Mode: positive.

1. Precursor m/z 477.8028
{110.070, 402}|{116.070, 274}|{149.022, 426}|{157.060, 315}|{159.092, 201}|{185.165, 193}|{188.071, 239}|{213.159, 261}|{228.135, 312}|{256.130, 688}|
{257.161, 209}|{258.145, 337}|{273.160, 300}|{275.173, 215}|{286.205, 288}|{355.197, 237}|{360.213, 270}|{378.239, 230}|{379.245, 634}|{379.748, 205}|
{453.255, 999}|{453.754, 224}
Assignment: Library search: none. No formula scored well. Fragments with one fitting formula: 116.070 C5H10NO2+. RT 6.3 min.

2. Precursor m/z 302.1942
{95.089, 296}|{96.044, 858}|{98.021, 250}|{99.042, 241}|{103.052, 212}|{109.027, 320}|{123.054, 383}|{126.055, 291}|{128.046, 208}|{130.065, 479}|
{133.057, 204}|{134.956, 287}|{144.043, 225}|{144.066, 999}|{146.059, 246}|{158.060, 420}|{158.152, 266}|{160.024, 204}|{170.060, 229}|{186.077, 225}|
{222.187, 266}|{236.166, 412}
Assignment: Best ion formula, uncertain: C15H28NO5+. (p = 0.79). RT 6.3 min.
Peak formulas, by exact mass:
  236.166 = C14H22NO2+ (loss of CH6O3)
  186.077 = C8H12NO4+ (loss of C7H16O)
  160.024 = C5H6NO5+ (loss of C10H22)
  158.152 = C9H20NO+ (loss of C6H8O4)
  158.060 = C10H8NO+ (loss of C5H20O4)
  146.059 = C9H8NO+ (loss of C6H20O4)
  144.066 = C6H10NO3+ (loss of C9H18O2)
  144.043 = C9H6NO+ (loss of C6H22O4)
  130.065 = C9H8N+ (loss of C6H20O5)
  126.055 = C6H8NO2+ (loss of C9H20O3)
  109.027 = C6H5O2+ (loss of C9H23NO3)
  99.042 = C5H7O2+
  98.021 = C4H4NO2+
  96.044 = C5H6NO+

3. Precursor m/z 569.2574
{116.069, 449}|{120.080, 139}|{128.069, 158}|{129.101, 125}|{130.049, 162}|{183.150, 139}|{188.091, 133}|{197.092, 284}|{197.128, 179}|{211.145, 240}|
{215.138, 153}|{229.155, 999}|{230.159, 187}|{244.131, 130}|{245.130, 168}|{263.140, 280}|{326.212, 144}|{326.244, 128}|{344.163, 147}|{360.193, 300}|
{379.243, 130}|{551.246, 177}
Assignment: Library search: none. Candidate ion formulas, none certain: C29H37N4O8+, score 0.18. Mass differences fit H2O to 551.246. Fragments with one fitting formula: 116.069 C5H10NO2+. RT 6.3 min.

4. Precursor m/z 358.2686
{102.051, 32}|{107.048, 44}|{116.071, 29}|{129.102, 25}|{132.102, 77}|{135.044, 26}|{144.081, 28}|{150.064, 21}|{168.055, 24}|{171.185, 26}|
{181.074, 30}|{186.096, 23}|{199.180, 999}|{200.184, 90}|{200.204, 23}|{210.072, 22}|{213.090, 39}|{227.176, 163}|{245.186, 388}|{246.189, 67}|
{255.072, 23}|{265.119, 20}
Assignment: Ion C18H36N3O4+, likely [M+H]+ of C18H35N3O4; structure open. (p = 0.95). RT 6.7 min.
Candidates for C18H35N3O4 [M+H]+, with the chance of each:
  17% Leu-leu-leu, CC(C)CC(N)C(=O)NC(CC(C)C)C(=O)NC(CC(C)C)C(=O)O
  3% Ile-Ile-Ile, CCC(C)C(N)C(=O)NC(C(=O)NC(C(=O)O)C(C)CC)C(C)CC
  80% not listed
Peak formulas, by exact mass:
  199.180 = C11H23N2O+ (loss of C7H13NO3)
  132.102 = C6H14NO2+
  107.048 = C7H7O+

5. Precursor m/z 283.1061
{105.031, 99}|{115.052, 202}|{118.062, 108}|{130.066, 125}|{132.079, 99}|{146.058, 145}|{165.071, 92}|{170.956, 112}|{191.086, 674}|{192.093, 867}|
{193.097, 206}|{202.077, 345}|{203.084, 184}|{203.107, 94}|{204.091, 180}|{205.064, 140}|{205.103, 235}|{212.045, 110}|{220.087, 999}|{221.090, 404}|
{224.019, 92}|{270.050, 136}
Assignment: Reads as calcium adduct ion (CaC12H21NO4+). (p = 0.74). RT 6.7 min.

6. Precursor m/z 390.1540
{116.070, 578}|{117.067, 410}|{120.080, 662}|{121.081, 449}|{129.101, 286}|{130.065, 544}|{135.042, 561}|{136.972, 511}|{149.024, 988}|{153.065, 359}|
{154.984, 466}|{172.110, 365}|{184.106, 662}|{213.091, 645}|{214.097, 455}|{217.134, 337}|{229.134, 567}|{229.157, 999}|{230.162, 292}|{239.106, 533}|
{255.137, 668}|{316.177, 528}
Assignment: Best ion formula, uncertain: C20H24NO7+. A better scan would help confirm this. (p = 0.78). RT 6.5 min.
Candidates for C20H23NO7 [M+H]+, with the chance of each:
  28% AI-77-F, CC(C)CC(NC(=O)C(O)C1C=CC(=O)O1)C1Cc2cccc(O)c2C(=O)O1
  72% not listed
Peak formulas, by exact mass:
  255.137 = C17H19O2+ (loss of C3H5NO5)
  239.106 = C16H15O2+ (loss of C4H9NO5)
  229.157 = C16H21O+ (loss of C4H3NO6)
  213.091 = C14H13O2+ (loss of C6H11NO5)
  172.110 = C12H14N+
  149.024 = C8H5O3+
  136.972 = C2HO7+
  135.042 = C8H7O2+
  130.065 = C9H8N+
  116.070 = C5H10NO2+

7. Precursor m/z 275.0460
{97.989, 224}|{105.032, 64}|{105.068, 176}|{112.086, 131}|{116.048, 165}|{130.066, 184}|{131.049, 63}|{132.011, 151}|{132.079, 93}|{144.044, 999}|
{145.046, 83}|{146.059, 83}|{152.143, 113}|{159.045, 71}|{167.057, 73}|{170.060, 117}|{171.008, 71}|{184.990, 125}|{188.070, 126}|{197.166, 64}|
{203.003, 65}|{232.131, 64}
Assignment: Ion C13H11N2O3S+, likely [M+H]+ of C13H10N2O3S; structure open. A better scan would help confirm this. (p = 0.88). RT 6.6 min.
Candidates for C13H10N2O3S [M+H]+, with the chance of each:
  12% Indolokine A4, O=C(C1=NC(C(=O)O)CS1)c1c[nH]c2ccccc12
  88% not listed
Peak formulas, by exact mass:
  188.070 = C11H10NO2+ (loss of C2HNOS)
  170.060 = C11H8NO+ (loss of C2H3NO2S)
  146.059 = C9H8NO+ (loss of C4H3NO2S)
  144.044 = C9H6NO+ (loss of C4H5NO2S)
  132.011 = C4H6NO2S+ (loss of C9H5NO)
  131.049 = C9H7O+ (loss of C4H4N2O2S)
  130.066 = C9H8N+ (loss of C4H3NO3S)
  116.048 = C8H6N+ (loss of C5H5NO3S)
  105.032 = C7H5O+ (loss of C6H6N2O2S)

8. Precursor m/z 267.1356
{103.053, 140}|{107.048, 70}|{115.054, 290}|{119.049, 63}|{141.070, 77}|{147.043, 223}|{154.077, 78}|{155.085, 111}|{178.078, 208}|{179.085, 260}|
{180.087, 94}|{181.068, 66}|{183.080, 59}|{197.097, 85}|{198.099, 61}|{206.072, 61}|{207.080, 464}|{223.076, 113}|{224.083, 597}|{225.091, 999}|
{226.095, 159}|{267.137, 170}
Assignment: Reads as calcium adduct ion (CaC15H24Na+). (p = 0.63). RT 6.7 min.

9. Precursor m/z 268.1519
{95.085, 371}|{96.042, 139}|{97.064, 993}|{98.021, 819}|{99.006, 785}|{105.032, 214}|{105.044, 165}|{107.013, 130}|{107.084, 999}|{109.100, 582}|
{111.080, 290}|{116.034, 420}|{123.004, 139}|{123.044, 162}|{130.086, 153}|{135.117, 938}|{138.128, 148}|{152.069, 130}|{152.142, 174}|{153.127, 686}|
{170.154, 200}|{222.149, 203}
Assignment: Best ion formula, uncertain: C14H22NO4+. (p = 0.63). RT 6.4 min.
Peak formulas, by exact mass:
  222.149 = C13H20NO2+ (loss of CH2O2)
  170.154 = C10H20NO+ (loss of C4H2O3)
  153.127 = C10H17O+ (loss of C4H5NO3)
  152.142 = C10H18N+ (loss of C4H4O4)
  152.069 = C8H10NO2+ (loss of C6H12O2)
  138.128 = C9H16N+ (loss of C5H6O4)
  135.117 = C10H15+ (loss of C4H7NO4)
  130.086 = C6H12NO2+ (loss of C8H10O2)
  123.044 = C7H7O2+ (loss of C7H15NO2)
  116.034 = C4H6NO3+ (loss of C10H16O)
  111.080 = C7H11O+ (loss of C7H11NO3)
  109.100 = C8H13+ (loss of C6H9NO4)
  107.084 = C8H11+ (loss of C6H11NO4)
  105.032 = C7H5O+ (loss of C7H17NO3)
  99.006 = C4H3O3+ (loss of C10H19NO)
  98.021 = C4H4NO2+ (loss of C10H18O2)
  97.064 = C6H9O+ (loss of C8H13NO3)
  95.085 = C7H11+ (loss of C7H11NO4)

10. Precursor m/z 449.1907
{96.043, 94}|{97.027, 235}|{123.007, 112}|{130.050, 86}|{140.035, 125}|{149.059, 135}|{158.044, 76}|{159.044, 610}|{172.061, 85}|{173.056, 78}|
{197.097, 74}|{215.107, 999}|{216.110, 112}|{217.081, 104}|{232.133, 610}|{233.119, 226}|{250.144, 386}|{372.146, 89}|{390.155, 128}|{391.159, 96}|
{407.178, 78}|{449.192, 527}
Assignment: Tentatively CC(=O)NC1CC(=O)OC1C(O)C(=O)NC(CC(C)C)C1Cc2cccc(O)c2C(=O)O1 or a related isomer (C22H28N2O8, [M+H]+). (p = 0.51). RT 6.6 min.
Candidates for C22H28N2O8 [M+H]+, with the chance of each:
  42% CC(=O)NC1CC(=O)OC1C(O)C(=O)NC(CC(C)C)C1Cc2cccc(O)c2C(=O)O1
  58% not listed
Peak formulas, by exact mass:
  449.192 = C22H29N2O8+ precursor
  407.178 = C20H27N2O7+ (loss of C2H2O)
  390.155 = C20H24NO7+ (loss of C2H5NO)
  372.146 = C20H22NO6+ (loss of C2H7NO2)
  250.144 = C14H20NO3+ (loss of C8H9NO5)
  232.133 = C14H18NO2+
  217.081 = C8H13N2O5+
  215.107 = C14H15O2+
  173.056 = C6H9N2O4+
  172.061 = C7H10NO4+
  159.044 = C10H7O2+
  158.044 = C6H8NO4+
  149.059 = C9H9O2+
  140.035 = C6H6NO3+
  130.050 = C5H8NO3+
  97.027 = C5H5O2+
  96.043 = C5H6NO+

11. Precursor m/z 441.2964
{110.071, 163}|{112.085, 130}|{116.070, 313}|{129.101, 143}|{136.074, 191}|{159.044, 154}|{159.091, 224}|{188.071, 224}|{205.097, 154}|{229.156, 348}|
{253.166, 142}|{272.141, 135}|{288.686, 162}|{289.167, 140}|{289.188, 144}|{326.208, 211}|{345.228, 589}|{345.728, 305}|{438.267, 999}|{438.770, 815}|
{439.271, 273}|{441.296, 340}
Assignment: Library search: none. No formula scored well. Fragments with one fitting formula: 116.070 C5H10NO2+. RT 6.3 min.

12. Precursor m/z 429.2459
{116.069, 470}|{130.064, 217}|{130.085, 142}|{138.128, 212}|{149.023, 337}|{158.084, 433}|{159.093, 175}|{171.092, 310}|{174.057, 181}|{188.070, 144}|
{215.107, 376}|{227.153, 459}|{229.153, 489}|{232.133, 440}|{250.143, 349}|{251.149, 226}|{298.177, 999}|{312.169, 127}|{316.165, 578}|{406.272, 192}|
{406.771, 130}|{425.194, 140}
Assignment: Ion C23H33N4O4+, likely [M+H]+ of C23H32N4O4; structure open. A better scan would help confirm this. (p = 0.70). RT 6.3 min.
Peak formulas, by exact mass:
  312.169 = C18H22N3O2+ (loss of C5H11NO2)
  251.149 = C12H19N4O2+ (loss of C11H14O2)
  250.143 = C14H20NO3+ (loss of C9H13N3O)
  232.133 = C14H18NO2+ (loss of C9H15N3O2)
  229.153 = C11H21N2O3+
  227.153 = C15H19N2+
  215.107 = C14H15O2+
  188.070 = C11H10NO2+
  171.092 = C11H11N2+
  149.023 = C8H5O3+
  138.128 = C9H16N+
  130.085 = C6H12NO2+
  130.064 = C9H8N+
  116.069 = C5H10NO2+

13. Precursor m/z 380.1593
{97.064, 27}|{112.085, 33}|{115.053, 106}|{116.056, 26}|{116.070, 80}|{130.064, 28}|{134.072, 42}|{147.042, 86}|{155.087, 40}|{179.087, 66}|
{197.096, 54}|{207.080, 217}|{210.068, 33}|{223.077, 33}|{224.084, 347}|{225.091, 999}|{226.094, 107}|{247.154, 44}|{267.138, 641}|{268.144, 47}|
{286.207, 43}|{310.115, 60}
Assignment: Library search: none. Candidate ion formulas, none certain: C21H22N3O4+, score 0.32. Fragments with one fitting formula: 116.070 C5H10NO2+. RT 6.7 min.

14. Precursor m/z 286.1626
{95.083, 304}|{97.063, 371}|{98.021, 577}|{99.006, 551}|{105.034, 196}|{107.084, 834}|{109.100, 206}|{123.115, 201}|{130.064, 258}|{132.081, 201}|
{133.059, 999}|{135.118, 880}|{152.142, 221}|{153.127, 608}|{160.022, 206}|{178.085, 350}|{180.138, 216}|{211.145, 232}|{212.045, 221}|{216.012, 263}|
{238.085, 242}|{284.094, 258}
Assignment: Ion formula C14H24NO5+; adduct and structure open. This ion alone may not settle the call. RT 6.5 min.

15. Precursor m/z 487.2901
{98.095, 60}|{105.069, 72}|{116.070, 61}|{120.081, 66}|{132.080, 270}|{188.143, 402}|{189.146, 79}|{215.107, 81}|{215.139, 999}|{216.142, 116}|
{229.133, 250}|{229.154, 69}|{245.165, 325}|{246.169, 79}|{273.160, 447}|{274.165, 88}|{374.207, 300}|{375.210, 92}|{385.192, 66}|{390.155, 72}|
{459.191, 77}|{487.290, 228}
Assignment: Ion C26H39N4O5+, likely [M+H]+ of C26H38N4O5; structure open. (p = 0.75). RT 6.5 min.
Peak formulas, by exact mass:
  487.290 = C26H39N4O5+ precursor
  273.160 = C16H21N2O2+
  245.165 = C15H21N2O+
  229.154 = C11H21N2O3+
  229.133 = C14H17N2O+
  215.107 = C14H15O2+
  188.143 = C13H18N+
  132.080 = C9H10N+
  116.070 = C5H10NO2+
  105.069 = C8H9+
  98.095 = C6H12N+

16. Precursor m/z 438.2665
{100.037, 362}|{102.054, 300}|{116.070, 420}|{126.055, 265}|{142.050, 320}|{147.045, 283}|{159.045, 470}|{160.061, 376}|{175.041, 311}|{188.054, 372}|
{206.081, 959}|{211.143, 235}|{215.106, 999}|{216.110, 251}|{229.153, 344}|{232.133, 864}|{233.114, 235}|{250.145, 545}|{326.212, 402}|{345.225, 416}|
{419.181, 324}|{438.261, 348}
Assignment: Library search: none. No formula scored well. Fragments with one fitting formula: 116.070 C5H10NO2+, 102.054 C4H8NO2+. RT 6.3 min.

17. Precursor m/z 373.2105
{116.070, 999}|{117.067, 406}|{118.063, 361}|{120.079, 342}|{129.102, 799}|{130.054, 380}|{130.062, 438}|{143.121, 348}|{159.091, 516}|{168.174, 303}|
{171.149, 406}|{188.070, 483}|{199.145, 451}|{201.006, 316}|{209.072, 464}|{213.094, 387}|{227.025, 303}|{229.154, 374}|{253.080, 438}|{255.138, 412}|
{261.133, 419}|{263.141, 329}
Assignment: Best ion formula, uncertain: C21H29N2O4+. This ion alone may not settle the call. (p = 0.51). RT 6.5 min.
Peak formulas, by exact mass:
  263.141 = C19H19O+ (loss of C2H10N2O3)
  255.138 = C17H19O2+ (loss of C4H10N2O2)
  229.154 = C11H21N2O3+ (loss of C10H8O)
  188.070 = C11H10NO2+ (loss of C10H19NO2)
  171.149 = C9H19N2O+
  168.174 = C11H22N+
  159.091 = C10H11N2+
  129.102 = C6H13N2O+
  118.063 = C8H8N+
  117.067 = C9H9+
  116.070 = C5H10NO2+

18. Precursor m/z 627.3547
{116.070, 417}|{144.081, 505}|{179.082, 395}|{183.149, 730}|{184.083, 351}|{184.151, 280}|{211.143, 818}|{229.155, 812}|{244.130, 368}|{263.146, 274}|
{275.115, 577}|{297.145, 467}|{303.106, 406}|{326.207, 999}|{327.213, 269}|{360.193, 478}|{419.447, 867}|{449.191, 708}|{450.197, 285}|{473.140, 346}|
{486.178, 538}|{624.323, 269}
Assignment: Ion formula C28H52N4NaO10+; adduct and structure open. A better scan would help confirm this. (p = 0.92). RT 6.6 min.
Candidates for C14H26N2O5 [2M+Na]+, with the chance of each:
  13% 3-hydroxydecanoyl asparagine, CCCCCCCC(O)CC(=O)NC(CC(N)=O)C(=O)O (in silico)
  3% NC(=O)CC(NC(=O)CCCCCCCCCO)C(=O)O (in silico)
  84% not listed
Peak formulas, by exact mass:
  184.083 = C9H11N3Na+
  183.149 = C10H19N2O+
  144.081 = C10H10N+
  116.070 = C5H10NO2+

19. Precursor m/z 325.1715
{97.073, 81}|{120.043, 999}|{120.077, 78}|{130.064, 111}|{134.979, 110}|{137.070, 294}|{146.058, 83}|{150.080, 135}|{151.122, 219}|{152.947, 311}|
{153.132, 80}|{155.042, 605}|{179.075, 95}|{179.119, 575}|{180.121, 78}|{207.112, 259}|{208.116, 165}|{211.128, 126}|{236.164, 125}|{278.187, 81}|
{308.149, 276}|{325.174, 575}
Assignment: Ion C14H26N2NaO5+, likely [M+Na]+ of C14H26N2O5; structure open. A better scan would help confirm this. (p = 0.86). RT 6.5 min.
Candidates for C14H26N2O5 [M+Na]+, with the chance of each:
  12% 3-hydroxydecanoyl asparagine, CCCCCCCC(O)CC(=O)NC(CC(N)=O)C(=O)O (in silico)
  88% not listed
Peak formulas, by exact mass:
  325.174 = C14H26N2NaO5+ precursor
  236.164 = C14H22NO2+ (loss of H4NNaO3)
  208.116 = C8H18NO5+ (loss of C6H8NNa)
  207.112 = C11H15N2O2+ (loss of C3H11NaO3)
  179.119 = C10H15N2O+ (loss of C4H11NaO4)
  155.042 = C4H8N2NaO3+ (loss of C10H18O2)
  137.070 = C7H9N2O+ (loss of C7H17NaO4)
  130.064 = C9H8N+ (loss of C5H18NNaO5)
  97.073 = C3H10N2Na+

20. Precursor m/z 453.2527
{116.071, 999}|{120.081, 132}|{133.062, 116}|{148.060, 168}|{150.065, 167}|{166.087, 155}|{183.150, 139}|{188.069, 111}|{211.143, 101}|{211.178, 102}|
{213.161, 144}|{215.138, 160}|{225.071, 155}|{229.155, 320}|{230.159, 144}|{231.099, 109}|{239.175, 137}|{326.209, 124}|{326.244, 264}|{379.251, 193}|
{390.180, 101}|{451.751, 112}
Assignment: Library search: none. No formula scored well. Mass differences fit C2H2O3 to 379.251. Fragments with one fitting formula: 116.071 C5H10NO2+. RT 6.4 min.

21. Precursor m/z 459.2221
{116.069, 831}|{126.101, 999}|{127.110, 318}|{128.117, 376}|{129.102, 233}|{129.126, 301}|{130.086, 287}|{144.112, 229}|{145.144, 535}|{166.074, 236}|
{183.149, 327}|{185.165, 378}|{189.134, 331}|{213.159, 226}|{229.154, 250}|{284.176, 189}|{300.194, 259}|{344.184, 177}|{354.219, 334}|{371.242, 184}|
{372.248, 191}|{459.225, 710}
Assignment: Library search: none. No formula scored well. Fragments with one fitting formula: 145.144 C6H17N4+, 116.069 C5H10NO2+. RT 6.4 min.

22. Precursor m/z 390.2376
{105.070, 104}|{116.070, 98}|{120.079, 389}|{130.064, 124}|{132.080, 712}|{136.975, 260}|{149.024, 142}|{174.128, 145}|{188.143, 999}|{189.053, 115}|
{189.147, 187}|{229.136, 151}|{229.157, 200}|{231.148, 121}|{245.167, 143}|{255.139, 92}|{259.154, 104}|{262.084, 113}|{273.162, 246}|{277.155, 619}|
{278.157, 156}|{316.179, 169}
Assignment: Best ion formula, uncertain: C21H32N3O4+. (p = 0.78). RT 6.6 min.
Peak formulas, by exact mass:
  255.139 = C17H19O2+ (loss of C4H13N3O2)
  231.148 = C14H19N2O+ (loss of C7H13NO3)
  229.157 = C16H21O+ (loss of C5H11N3O3)
  189.053 = C11H9O3+
  188.143 = C13H18N+
  174.128 = C12H16N+
  149.024 = C8H5O3+
  132.080 = C9H10N+
  130.064 = C9H8N+
  116.070 = C5H10NO2+
  105.070 = C8H9+

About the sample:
Species: Photorhabdus or Xenorhabdus
MS platform: impact
Preparation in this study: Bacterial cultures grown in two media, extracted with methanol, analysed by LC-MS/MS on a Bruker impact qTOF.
Method: Bruker impact qTOF LC-MS/MS
Extract: methanol
Material: bacterial culture extract
Project: PhotoXeno Thai screen
Keywords: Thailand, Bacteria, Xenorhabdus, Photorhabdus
